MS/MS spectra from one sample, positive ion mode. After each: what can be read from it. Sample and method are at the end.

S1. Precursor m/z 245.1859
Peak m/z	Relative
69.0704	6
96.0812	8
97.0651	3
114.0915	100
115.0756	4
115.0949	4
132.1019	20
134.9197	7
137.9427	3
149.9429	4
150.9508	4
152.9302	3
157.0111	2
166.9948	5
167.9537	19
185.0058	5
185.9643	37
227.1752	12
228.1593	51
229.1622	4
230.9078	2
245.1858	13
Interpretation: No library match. Formula: undetermined. By mass alone: 132.1019 C6H14NO2+, 114.0915 C6H12NO+, 96.0812 C6H10N+, 69.0704 C5H9+. Elutes at 62 s.

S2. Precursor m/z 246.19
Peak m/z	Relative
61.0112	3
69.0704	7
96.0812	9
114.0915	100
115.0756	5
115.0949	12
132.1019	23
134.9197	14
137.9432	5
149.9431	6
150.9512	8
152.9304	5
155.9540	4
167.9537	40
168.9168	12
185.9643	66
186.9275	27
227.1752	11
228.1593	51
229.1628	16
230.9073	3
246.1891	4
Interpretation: Best ion formula, uncertain: C12H25N2O3+. What was isolated is the M+1 isotope of that ion. Elutes at 63 s.

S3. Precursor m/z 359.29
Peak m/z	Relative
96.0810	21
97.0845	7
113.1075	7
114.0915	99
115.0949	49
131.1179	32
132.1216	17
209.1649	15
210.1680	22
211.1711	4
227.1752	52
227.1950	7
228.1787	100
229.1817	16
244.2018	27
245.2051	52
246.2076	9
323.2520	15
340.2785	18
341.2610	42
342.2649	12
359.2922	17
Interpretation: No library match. Formula: undetermined. By mass alone: 131.1179 C6H15N2O+, 114.0915 C6H12NO+, 113.1075 C6H13N2+, 96.0810 C6H10N+. Elutes at 68 s.

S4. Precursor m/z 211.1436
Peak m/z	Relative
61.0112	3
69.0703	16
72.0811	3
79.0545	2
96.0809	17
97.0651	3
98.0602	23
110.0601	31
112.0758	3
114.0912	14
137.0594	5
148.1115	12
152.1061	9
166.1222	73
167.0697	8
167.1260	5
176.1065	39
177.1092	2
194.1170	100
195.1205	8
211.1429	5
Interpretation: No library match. Formula: undetermined. By mass alone: 114.0912 C6H12NO+, 110.0601 C6H8NO+, 98.0602 C5H8NO+, 96.0809 C6H10N+, 69.0703 C5H9+. Elutes at 72 s.

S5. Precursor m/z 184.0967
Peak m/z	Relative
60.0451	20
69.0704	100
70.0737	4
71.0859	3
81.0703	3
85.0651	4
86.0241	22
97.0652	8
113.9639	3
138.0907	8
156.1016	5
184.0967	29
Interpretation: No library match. Formula: undetermined. By mass alone: 97.0652 C6H9O+, 86.0241 C3H4NO2+, 69.0704 C5H9+. Elutes at 82 s.

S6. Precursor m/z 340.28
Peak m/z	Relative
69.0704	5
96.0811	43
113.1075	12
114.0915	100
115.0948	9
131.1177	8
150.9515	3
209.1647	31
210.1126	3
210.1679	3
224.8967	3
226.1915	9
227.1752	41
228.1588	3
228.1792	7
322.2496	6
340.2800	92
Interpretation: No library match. Formula: undetermined. By mass alone: 131.1177 C6H15N2O+, 114.0915 C6H12NO+, 113.1075 C6H13N2+, 96.0811 C6H10N+. Elutes at 88 s.

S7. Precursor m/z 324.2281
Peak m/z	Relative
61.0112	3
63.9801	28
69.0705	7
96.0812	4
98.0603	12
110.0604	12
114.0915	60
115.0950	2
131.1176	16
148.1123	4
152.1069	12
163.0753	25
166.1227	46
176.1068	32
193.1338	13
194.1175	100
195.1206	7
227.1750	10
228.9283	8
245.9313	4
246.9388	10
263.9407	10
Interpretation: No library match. Formula: undetermined. By mass alone: 166.1227 C10H16NO+, 152.1069 C9H14NO+, 131.1176 C6H15N2O+, 114.0915 C6H12NO+, 110.0604 C6H8NO+, 98.0603 C5H8NO+, 69.0705 C5H9+. Elutes at 94 s.

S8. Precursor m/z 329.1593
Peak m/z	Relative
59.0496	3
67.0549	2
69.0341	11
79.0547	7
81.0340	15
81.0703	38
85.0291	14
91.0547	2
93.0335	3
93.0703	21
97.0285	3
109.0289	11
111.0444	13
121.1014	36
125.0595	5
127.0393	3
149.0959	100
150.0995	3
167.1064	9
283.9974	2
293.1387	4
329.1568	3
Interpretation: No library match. Formula: undetermined. By mass alone: 149.0959 C10H13O+, 121.1014 C9H13+, 111.0444 C6H7O2+, 109.0289 C6H5O2+, 93.0703 C7H9+, 81.0703 C6H9+, 81.0340 C5H5O+, 79.0547 C6H7+, 69.0341 C4H5O+. Elutes at 98 s.

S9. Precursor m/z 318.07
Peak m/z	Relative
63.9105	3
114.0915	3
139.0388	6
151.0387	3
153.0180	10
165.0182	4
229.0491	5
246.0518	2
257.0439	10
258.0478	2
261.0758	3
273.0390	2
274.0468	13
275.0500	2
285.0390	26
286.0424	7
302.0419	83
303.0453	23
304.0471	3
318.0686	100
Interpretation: Best ion formula, uncertain: C16H13O7+. What was isolated is the M+1 isotope of that ion. (p = 0.55). Elutes at 149 s.

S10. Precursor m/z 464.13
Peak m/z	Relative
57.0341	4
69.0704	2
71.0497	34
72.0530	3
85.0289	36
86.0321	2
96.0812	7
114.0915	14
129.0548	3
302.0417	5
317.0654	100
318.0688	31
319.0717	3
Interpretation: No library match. Formula: undetermined. By mass alone: 114.0915 C6H12NO+, 96.0812 C6H10N+, 85.0289 C4H5O2+, 71.0497 C4H7O+. Elutes at 149 s.

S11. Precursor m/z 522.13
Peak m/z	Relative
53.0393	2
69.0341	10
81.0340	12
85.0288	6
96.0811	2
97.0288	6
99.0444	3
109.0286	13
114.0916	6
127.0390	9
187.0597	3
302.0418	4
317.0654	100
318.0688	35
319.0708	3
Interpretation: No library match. Formula: undetermined. By mass alone: 127.0390 C6H7O3+, 114.0916 C6H12NO+, 109.0286 C6H5O2+, 97.0288 C5H5O2+, 85.0288 C4H5O2+, 81.0340 C5H5O+, 69.0341 C4H5O+. Elutes at 155 s.

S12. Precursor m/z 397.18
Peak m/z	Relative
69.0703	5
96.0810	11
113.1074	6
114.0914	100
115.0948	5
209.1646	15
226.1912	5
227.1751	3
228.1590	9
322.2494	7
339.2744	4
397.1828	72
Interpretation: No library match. Formula: undetermined. By mass alone: 114.0914 C6H12NO+, 113.1074 C6H13N2+, 96.0810 C6H10N+, 69.0703 C5H9+. Elutes at 163 s.

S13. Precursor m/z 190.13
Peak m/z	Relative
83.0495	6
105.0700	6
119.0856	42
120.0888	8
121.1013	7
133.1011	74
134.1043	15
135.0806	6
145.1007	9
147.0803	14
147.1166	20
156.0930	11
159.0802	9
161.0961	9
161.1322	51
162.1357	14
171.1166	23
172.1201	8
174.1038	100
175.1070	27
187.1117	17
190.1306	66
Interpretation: Composition C13H17O+; not identified further. What was isolated is the M+1 isotope of that ion. (p = 0.92). Elutes at 174 s.

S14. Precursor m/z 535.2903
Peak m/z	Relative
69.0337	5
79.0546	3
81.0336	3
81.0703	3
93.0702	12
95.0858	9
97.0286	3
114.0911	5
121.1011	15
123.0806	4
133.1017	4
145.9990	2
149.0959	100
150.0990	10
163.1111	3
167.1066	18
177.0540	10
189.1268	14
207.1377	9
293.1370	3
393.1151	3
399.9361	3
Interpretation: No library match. Formula: undetermined. By mass alone: 149.0959 C10H13O+, 121.1011 C9H13+, 95.0858 C7H11+, 93.0702 C7H9+. Elutes at 179 s.

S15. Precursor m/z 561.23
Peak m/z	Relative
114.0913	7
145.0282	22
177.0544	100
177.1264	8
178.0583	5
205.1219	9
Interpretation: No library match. Formula: undetermined. By mass alone: 114.0913 C6H12NO+. Elutes at 183 s.

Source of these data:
Species: Euphorbiaceae
Acquired on: Q-Exactive Plus
Preparation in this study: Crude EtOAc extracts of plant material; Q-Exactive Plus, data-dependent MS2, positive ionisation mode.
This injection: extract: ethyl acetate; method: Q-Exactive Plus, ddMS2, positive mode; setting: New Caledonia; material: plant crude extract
Study: New Caledonian Euphorbiaceae part1
Repository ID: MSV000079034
